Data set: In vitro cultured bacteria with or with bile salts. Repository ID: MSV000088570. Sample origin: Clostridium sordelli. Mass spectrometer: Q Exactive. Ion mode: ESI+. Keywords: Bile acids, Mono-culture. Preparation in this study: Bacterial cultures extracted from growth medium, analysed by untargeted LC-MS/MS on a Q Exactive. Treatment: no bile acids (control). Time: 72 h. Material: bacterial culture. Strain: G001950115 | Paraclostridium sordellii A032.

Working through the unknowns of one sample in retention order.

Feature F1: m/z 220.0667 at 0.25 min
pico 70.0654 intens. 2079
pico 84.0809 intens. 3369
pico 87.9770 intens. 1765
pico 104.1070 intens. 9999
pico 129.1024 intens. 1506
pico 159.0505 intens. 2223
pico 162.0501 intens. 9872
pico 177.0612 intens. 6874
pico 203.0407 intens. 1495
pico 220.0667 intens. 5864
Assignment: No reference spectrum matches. No confident formula. Precursor loses NH3 to 203.0407, HNCO to 177.0612.

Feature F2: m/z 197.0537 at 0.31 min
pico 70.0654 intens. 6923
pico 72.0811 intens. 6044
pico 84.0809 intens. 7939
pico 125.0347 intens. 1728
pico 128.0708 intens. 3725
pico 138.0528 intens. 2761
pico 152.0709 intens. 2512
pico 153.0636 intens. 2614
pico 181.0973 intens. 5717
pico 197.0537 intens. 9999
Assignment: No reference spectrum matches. No confident formula. Precursor loses CO2 to 153.0636. Fragments with one fitting formula: 128.0708 C6H10NO2+, 125.0347 C5H5N2O2+, 72.0811 C4H10N+, 70.0654 C4H8N+. Often a marker: 70.0654 (proline immonium); isomers are possible.

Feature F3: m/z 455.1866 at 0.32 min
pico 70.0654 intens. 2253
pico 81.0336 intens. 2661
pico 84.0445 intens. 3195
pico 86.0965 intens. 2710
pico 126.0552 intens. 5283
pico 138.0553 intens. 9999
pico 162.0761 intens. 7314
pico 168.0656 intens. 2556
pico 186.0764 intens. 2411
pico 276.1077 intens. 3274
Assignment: [M+H]+ of C17H30N2O12; probably (NAG)(MUR)-None, CC(=O)NC1C(OC2C(CO)OC(O)C(N)C2OC(C)C(=O)O)OC(CO)C(O)C1O or a near isomer. Class: Organooxygen compounds. Estimated probability 0.89.
Fragment ions: 70.0654 C4H8N+ | 81.0336 C5H5O+ | 84.0445 C4H6NO+ | 86.0965 C5H12N+ | 126.0552 C6H8NO2+ | 138.0553 C7H8NO2+ | 162.0761 C6H12NO4+ | 168.0656 C8H10NO3+ | 186.0764 C8H12NO4+ | 276.1077 C11H18NO7+

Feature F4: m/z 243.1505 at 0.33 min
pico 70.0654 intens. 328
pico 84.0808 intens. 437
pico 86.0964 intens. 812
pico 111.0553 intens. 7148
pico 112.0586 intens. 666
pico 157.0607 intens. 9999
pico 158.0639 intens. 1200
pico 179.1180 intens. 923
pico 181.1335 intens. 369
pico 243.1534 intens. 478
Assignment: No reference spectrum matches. No confident formula. Fragments with one fitting formula: 111.0553 C5H7N2O+.

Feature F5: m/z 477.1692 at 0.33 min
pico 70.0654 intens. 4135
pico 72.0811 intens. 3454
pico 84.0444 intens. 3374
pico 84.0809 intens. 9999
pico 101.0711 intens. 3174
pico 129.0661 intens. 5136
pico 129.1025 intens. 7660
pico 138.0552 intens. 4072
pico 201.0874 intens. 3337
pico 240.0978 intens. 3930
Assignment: [M+Na]+ of C17H30N2O12; probably (NAG)(MUR)-None, CC(=O)NC1C(OC2C(CO)OC(O)C(N)C2OC(C)C(=O)O)OC(CO)C(O)C1O or a near isomer. Class: Organooxygen compounds. This ion alone may not settle the call. Estimated probability 0.85.
Fragment ions: 70.0654 C4H8N+ | 72.0811 C4H10N+ | 84.0444 C4H6NO+ | 84.0809 C5H10N+ | 101.0711 C4H9N2O+ | 129.0661 C5H9N2O2+ | 129.1025 C6H13N2O+ | 138.0552 C7H8NO2+ | 201.0874 C8H13N2O4+

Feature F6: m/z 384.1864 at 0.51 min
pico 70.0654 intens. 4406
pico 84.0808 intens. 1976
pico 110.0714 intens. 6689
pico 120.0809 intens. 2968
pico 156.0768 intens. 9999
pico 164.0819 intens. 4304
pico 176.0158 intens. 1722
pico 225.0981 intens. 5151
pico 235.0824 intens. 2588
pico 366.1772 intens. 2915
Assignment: [M+H]+ of C16H25N5O6; a weak lead is CC(C)CC(NC(=O)C(Cc1cnc[nH]1)NC(=O)C(N)CC(=O)O)C(=O)O or something close to it. Estimated probability 0.51.
Fragment ions: 70.0654 C4H8N+ | 84.0808 C5H10N+ | 110.0714 C5H8N3+ | 120.0809 C8H10N+ | 156.0768 C6H10N3O2+ | 164.0819 C8H10N3O+ | 225.0981 C9H13N4O3+ | 235.0824 C10H11N4O3+ | 366.1772 C16H24N5O5+ (loss of H2O)

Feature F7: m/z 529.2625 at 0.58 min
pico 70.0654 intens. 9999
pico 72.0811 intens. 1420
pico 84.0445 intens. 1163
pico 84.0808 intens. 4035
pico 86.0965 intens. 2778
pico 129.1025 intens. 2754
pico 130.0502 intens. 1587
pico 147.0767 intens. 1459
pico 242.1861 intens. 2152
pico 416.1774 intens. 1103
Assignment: Tentative composition C25H38N4NaO7+. This ion alone may not settle the call. Estimated probability 0.77.
Fragment ions: 70.0654 C4H8N+ | 72.0811 C4H10N+ | 84.0445 C4H6NO+ | 84.0808 C5H10N+ | 86.0965 C5H12N+ | 129.1025 C6H13N2O+ | 130.0502 C5H8NO3+ | 147.0767 C5H11N2O3+ | 242.1861 C12H24N3O2+

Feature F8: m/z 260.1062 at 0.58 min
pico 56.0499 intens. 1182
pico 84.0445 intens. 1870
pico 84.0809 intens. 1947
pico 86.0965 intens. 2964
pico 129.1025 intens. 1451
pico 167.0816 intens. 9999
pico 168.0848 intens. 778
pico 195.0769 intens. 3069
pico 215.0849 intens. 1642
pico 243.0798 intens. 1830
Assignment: C10H18N3O3S+; most likely C10H17N3O3S as [M+H]+. No structure assigned. Estimated probability 0.83.
Fragment ions: 56.0499 C3H6N+ | 84.0445 C4H6NO+ | 84.0809 C5H10N+ | 86.0965 C5H12N+ | 129.1025 C6H13N2O+ | 167.0816 C8H11N2O2+ (loss of C2H7NOS) | 195.0769 C9H11N2O3+ (loss of CH7NS) | 215.0849 C9H15N2O2S+ (loss of CH3NO) | 243.0798 C10H15N2O3S+ (loss of NH3)
Possible structures for C10H17N3O3S [M+H]+ (probability): CSCCC1NC(=O)C(CCC(N)=O)NC1=O (in silico) 20% | other 80%
